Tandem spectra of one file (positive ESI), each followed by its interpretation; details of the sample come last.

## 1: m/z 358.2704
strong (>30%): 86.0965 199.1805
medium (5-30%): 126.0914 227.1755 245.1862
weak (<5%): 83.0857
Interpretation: Main product ions: 199.1805 C11H23N2O+, 86.0965 C5H12N+. Ion C18H36N3O4+, likely [M+H]+ of C18H35N3O4; structure open. It comes off at 190 s.
Candidates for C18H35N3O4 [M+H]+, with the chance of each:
Leu-leu-leu, CC(C)CC(N)C(=O)NC(CC(C)C)C(=O)NC(CC(C)C)C(=O)O: 15%
Ile-Ile-Ile, CCC(C)C(N)C(=O)NC(C(=O)NC(C(=O)O)C(C)CC)C(C)CC: 4%
other: 81%

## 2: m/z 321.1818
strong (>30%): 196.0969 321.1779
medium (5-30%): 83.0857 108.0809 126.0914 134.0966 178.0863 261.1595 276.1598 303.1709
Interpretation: Losses from the precursor: H2O to 303.1709, CH3NO to 276.1598, C2H4O2 to 261.1595. Fragments: 303.1709 C17H23N2O3+, 261.1595 C15H21N2O2+, 196.0969 C10H14NO3+, 134.0966 C9H12N+, 126.0914 C7H12NO+, 108.0809 C7H10N+. Best ion formula, uncertain: C17H25N2O4+. It comes off at 192 s.

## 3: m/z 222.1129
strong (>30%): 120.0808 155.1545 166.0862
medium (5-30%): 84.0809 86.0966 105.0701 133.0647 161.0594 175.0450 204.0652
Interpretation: Fragments: 166.0862 C9H12NO2+, 120.0808 C8H10N+, 105.0701 C8H9+. Tentatively 3-phenyl-2-(propanoylamino)propanoic acid, CCC(=O)NC(Cc1ccccc1)C(=O)O (C12H15NO3, [M+H]+). It comes off at 193 s.
Candidates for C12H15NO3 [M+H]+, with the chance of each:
3-phenyl-2-(propanoylamino)propanoic acid, CCC(=O)NC(Cc1ccccc1)C(=O)O: 60%
other: 40%

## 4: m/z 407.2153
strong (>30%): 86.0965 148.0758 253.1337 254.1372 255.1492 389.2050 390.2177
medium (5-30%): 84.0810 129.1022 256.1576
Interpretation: Losses from the precursor: H2O to 389.2050. Fragments with one fitting formula: 129.1022 C6H13N2O+, 86.0965 C5H12N+, 84.0810 C5H10N+. Possible markers: 86.0965 (leucine or isoleucine immonium), 84.0810 (lysine or pipecolate immonium). It comes off at 194 s.

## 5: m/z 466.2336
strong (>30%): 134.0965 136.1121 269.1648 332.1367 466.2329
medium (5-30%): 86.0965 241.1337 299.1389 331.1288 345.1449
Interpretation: Ranked ion formulas (unconfirmed): C26H32N3O5+ (100% of fragment height). The first would be C26H31N3O5 as [M+H]+. Assuming C26H32N3O5+: fragments: 299.1389 C17H19N2O3+, 269.1648 C17H21N2O+, 136.1121 C9H14N+, 134.0965 C9H12N+. It comes off at 194 s.

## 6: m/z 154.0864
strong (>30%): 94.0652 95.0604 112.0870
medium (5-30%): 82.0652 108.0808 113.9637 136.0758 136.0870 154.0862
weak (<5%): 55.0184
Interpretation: Losses from the precursor: C2H4O2 to 94.0652. Peaks explained: 136.0758 C8H10NO+, 108.0808 C7H10N+, 94.0652 C6H8N+, 82.0652 C5H8N+. Ion C8H12NO2+, likely [M+H]+ of C8H11NO2; structure open. It comes off at 194 s.

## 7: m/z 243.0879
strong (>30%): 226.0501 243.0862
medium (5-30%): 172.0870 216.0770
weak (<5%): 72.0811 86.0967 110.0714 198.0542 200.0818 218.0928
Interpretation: Losses from the precursor: HCN to 216.0770, HNCO to 200.0818. Fragments with one fitting formula: 172.0870 C10H10N3+, 86.0967 C5H12N+, 72.0811 C4H10N+. It comes off at 197 s.

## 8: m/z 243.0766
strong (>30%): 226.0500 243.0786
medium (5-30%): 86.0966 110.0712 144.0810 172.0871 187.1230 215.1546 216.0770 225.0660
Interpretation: Losses from the precursor: NH3 to 226.0500, H2O to 225.0660. Fragments with one fitting formula: 144.0810 C10H10N+, 110.0712 C5H8N3+. It comes off at 199 s.

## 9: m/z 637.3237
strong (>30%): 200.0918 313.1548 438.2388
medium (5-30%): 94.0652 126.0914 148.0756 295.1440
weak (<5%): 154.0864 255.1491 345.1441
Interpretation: Ion C34H45N4O8+, likely [2M+H]+ of C17H22N2O4; structure open. Another ion of the same compound would help confirm this. It comes off at 201 s.

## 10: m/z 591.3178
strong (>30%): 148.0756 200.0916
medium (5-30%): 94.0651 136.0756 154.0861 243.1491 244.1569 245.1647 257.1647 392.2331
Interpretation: Ion C33H43N4O6+, likely [M+H]+ of C33H42N4O6; structure open. Class: Tetrapyrroles and derivatives. It comes off at 202 s.

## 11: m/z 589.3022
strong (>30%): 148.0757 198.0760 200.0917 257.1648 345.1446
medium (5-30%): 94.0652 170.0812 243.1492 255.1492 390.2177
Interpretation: [M+H]+ of C33H40N4O6; a weak lead is C=CC1=C(C)C(=O)NC1Cc1[nH]c(Cc2[nH]c3c(c2C)C(=O)CC3=C2NC(C(=O)O)C(C)C2CCC(=O)O)c(CC)c1C or something close to it. It comes off at 202 s.
Candidates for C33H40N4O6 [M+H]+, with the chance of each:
C=CC1=C(C)C(=O)NC1Cc1[nH]c(Cc2[nH]c3c(c2C)C(=O)CC3=C2NC(C(=O)O)C(C)C2CCC(=O)O)c(CC)c1C: 22%
C=CC1=C(C)C(=O)NC1Cc1[nH]c(Cc2[nH]c3c(c2C)C(=O)CC3=C2NC(CC(=O)O)C(C)C2CC(=O)O)c(CC)c1C: 4%
other: 74%

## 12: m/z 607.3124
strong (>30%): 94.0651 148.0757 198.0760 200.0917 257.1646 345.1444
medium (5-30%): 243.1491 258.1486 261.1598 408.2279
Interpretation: Peaks explained: 345.1444 C18H21N2O5+, 200.0917 C9H14NO4+, 148.0757 C9H10NO+. [M+H]+ of C33H42N4O7; a weak lead is C=CC1=C(C)C(Cc2[nH]c(Cc3[nH]c(C=C4NC(=O)C(C)C4CC)c(C)c3CC(O)C(=O)O)c(CCC(=O)O)c2C)NC1=O or something close to it. It comes off at 203 s.

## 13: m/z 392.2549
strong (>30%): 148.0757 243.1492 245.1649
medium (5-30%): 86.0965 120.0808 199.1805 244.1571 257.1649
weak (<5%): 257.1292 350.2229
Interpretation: [M+H]+ of C21H33N3O4; a weak lead is Leu-Leu-Phe, CC(C)CC(N)C(=O)NC(CC(C)C)C(=O)NC(Cc1ccccc1)C(=O)O or something close to it. Class: Polypeptides. This scan alone may not settle the call. It comes off at 203 s.
Candidates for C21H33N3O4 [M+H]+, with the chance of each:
Leu-Leu-Phe, CC(C)CC(N)C(=O)NC(CC(C)C)C(=O)NC(Cc1ccccc1)C(=O)O: 17%
Ile-Leu-Phe, CCC(C)C(N)C(=O)NC(CC(C)C)C(=O)NC(Cc1ccccc1)C(=O)O: 4%
Leu-Ile-Phe, CCC(C)C(NC(=O)C(N)CC(C)C)C(=O)NC(Cc1ccccc1)C(=O)O: 4%
Ile-Ile-Phe, CCC(C)C(N)C(=O)NC(C(=O)NC(Cc1ccccc1)C(=O)O)C(C)CC: 3%
other: 72%

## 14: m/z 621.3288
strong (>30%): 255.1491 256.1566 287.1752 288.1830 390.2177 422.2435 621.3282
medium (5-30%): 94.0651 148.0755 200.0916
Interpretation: Fragments with one fitting formula: 94.0651 C6H8N+. Ranked ion formulas (unconfirmed): C34H45N4O7+ (100% of fragment height). It comes off at 204 s.

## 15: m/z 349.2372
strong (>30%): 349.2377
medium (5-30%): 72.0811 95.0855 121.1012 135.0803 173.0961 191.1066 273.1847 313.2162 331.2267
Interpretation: Losses from the precursor: H2O to 331.2267, 2 H2O to 313.2162. Fragments with one fitting formula: 135.0803 C9H11O+, 95.0855 C7H11+, 72.0811 C4H10N+. It comes off at 204 s.

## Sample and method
Source given for the study: environmental samples
Acquired on: Q Exactive
Run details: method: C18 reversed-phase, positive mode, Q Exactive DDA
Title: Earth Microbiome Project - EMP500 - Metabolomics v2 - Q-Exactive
